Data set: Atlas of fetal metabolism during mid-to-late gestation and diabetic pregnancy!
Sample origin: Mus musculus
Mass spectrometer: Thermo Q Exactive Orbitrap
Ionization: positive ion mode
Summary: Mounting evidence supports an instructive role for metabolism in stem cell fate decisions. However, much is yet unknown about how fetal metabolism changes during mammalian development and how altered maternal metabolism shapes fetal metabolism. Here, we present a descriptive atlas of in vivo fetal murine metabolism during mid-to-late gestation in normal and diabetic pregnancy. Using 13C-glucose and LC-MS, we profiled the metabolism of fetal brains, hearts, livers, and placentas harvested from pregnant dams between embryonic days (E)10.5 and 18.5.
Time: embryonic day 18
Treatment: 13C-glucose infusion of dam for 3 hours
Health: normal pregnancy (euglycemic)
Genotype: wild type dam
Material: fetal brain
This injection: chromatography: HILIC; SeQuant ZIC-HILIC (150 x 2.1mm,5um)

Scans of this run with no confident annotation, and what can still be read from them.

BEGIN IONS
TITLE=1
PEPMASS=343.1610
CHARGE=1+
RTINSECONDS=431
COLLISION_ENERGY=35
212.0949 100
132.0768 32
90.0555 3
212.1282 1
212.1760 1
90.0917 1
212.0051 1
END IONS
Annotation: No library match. Tentative formulas, best first: C14H23N4O6+ (score 0.44, explains 95%).

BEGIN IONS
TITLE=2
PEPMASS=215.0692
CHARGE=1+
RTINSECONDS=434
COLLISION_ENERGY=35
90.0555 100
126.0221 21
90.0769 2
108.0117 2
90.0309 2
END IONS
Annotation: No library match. Tentative formulas, best first: C5H15N2O5S+ (score 0.79, explains 93%). If right, neutral C5H14N2O5S, [M+H]+. Assuming C5H15N2O5S+: main product ions: 126.0221 C2H8NO3S+, 90.0555 C3H8NO2+.

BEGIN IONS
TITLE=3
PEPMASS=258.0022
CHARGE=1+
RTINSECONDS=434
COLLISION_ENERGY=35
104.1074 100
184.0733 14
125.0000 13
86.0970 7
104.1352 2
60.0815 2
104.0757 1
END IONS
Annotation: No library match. No confident formula. The spectrum may be mixed.
